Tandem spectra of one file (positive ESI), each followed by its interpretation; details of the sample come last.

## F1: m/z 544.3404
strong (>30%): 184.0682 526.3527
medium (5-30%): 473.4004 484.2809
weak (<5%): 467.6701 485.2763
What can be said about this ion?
Ion formula C28H51NO7P+; adduct and structure open. A better scan would help confirm this. Much of the strong signal is not assigned to this ion. tR 6.7 min.

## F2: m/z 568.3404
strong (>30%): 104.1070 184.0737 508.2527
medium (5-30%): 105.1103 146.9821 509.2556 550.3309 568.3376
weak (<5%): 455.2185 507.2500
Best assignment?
A weak lead: LPC 22:6, C30H50NO7P, [M+H]+. tR 6.7 min.
Assigned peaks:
- 568.3376 = C30H51NO7P+ precursor
- 550.3309 = C30H49NO6P+ (H2O lost)
- 184.0737 = C5H15NO4P+
- 104.1070 = C5H14NO+

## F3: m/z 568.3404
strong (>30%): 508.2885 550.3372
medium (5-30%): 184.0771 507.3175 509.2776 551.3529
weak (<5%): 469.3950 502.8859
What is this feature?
Ion formula C30H51NO7P+; adduct and structure open. tR 6.7 min.

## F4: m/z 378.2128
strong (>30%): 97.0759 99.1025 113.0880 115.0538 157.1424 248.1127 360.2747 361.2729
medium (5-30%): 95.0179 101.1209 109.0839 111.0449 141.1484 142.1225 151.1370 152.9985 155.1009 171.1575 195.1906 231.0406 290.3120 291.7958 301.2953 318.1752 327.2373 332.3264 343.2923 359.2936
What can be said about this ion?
By mass alone: 142.1225 C8H16NO+, 115.0538 C9H7+, 97.0759 C5H9N2+. tR 6.7 min.

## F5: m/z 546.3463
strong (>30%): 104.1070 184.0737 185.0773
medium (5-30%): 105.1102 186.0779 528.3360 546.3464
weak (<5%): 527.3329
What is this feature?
Best ion formula, uncertain: C28H51NO7P+. What was isolated is the M+2 isotope of that ion. tR 6.7 min.

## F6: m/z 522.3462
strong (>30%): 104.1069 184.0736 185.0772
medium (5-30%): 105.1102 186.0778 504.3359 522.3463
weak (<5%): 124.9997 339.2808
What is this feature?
Likely the lipid LPC 18:2 (C26H50NO7P, [M+H]+). What was isolated is the M+2 isotope of that ion. tR 6.9 min.

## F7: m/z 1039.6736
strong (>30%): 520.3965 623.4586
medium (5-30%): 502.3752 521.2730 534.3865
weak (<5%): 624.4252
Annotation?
Best ion formula, uncertain: C52H101N2O14P2+. A better scan would help confirm this. Much of the strong signal is not assigned to this ion. tR 6.9 min.

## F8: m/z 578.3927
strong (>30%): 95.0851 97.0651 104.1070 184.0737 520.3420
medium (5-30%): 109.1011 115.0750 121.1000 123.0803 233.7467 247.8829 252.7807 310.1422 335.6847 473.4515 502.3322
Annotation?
By mass alone: 123.0803 C8H11O+, 109.1011 C8H13+, 104.1070 C5H14NO+, 97.0651 C6H9O+, 95.0851 C7H11+. Often a marker: 104.1070 (choline); isomers are possible. tR 6.9 min.

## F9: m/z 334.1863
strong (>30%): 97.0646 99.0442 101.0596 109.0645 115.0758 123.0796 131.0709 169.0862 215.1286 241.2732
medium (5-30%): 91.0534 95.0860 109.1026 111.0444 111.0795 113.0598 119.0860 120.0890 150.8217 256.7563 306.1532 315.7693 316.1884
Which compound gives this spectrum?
Ion C15H28NO7+, likely [M+NH4]+ of C15H24O7; structure open. A better scan would help confirm this. tR 7.1 min.
Assigned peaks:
- 215.1286 = C11H19O4+
- 169.0862 = C9H13O3+
- 131.0709 = C6H11O3+
- 123.0796 = C8H11O+
- 119.0860 = C9H11+
- 115.0758 = C6H11O2+
- 113.0598 = C6H9O2+
- 111.0444 = C6H7O2+
- 109.0645 = C7H9O+
- 101.0596 = C5H9O2+
- 99.0442 = C5H7O2+
- 97.0646 = C6H9O+
- 95.0860 = C7H11+
- 91.0534 = C7H7+

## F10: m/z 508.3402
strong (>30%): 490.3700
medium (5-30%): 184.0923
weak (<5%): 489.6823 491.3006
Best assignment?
Best ion formula, uncertain: C25H51NO7P+. A better scan would help confirm this. Much of the strong signal is not assigned to this ion. tR 7.2 min.

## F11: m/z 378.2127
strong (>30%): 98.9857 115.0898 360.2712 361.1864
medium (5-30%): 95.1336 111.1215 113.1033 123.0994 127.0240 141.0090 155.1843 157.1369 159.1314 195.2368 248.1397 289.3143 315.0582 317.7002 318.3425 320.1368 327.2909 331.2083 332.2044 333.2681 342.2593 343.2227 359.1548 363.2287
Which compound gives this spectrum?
Best ion formula, uncertain: C17H32NO8+. A better scan would help confirm this. tR 7.2 min.

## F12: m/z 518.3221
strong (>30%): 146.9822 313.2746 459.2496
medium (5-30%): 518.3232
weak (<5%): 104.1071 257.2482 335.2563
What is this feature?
A weak lead: LPC 16:0, C24H50NO7P, [M+Na]+. tR 7.2 min.
Assigned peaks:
- 518.3232 = C24H50NNaO7P+ precursor
- 459.2496 = C21H41NaO7P+ (C3H9N lost)
- 313.2746 = C19H37O3+
- 146.9822 = C2H5NaO4P+

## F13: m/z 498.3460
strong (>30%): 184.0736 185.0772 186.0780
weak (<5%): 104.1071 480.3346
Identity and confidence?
Best ion formula, uncertain: C24H51NO7P+. What was isolated is the M+2 isotope of that ion. tR 7.3 min.

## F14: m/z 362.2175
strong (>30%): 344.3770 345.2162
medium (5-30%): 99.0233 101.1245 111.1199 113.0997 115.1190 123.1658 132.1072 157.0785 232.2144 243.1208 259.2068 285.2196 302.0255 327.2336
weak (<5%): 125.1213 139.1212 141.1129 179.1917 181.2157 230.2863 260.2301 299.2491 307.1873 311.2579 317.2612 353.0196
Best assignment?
Best ion formula, uncertain: C17H32NO7+. A better scan would help confirm this. tR 7.3 min.
Candidates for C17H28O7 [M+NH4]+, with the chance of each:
- [6-oxo-6-(2-prop-2-enoyloxyethoxy)hexyl] 6-hydroxyhexanoate, C=CC(=O)OCCOC(=O)CCCCCOC(=O)CCCCCO (0.15)
- Monic acid A, CC(=CC(=O)O)CC1OCC(CC2OC2C(C)C(C)O)C(O)C1O (0.07)
- something else (0.78)

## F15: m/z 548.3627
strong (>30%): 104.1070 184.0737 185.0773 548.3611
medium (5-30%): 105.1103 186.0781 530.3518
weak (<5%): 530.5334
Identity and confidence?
A weak lead: LPC 20:3, C28H52NO7P, [M+H]+. What was isolated is the M+2 isotope of that ion. tR 7.4 min.

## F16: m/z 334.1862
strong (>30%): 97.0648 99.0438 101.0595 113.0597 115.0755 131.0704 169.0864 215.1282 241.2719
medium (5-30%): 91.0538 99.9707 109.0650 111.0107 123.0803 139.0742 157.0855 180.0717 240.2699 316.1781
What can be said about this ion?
Ion C15H28NO7+, likely [M+NH4]+ of C15H24O7; structure open. A better scan would help confirm this. tR 7.5 min.
Assigned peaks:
- 215.1282 = C11H19O4+
- 169.0864 = C9H13O3+
- 157.0855 = C8H13O3+
- 131.0704 = C6H11O3+
- 123.0803 = C8H11O+
- 115.0755 = C6H11O2+
- 113.0597 = C6H9O2+
- 109.0650 = C7H9O+
- 101.0595 = C5H9O2+
- 99.0438 = C5H7O2+
- 97.0648 = C6H9O+
- 91.0538 = C7H7+

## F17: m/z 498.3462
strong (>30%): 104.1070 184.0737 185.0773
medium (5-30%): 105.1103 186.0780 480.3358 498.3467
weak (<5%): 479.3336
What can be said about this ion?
Ion formula C24H51NO7P+; adduct and structure open. What was isolated is the M+2 isotope of that ion. tR 7.5 min.

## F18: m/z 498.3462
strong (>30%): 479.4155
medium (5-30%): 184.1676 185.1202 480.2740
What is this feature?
Ion formula C24H51NO7P+; adduct and structure open. What was isolated is the M+2 isotope of that ion. tR 7.5 min.

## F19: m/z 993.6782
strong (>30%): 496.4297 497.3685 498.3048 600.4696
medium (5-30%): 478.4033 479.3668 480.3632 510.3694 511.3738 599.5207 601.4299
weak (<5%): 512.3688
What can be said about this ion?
Best ion formula, uncertain: C48H101N2O14P2+. What was isolated is the M+2 isotope of that ion. tR 7.5 min.

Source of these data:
Mass spectrometer: LTQ Velos ETD
Run type: pooled QC
Method: LC-MS/MS lipidomics positive mode
Study: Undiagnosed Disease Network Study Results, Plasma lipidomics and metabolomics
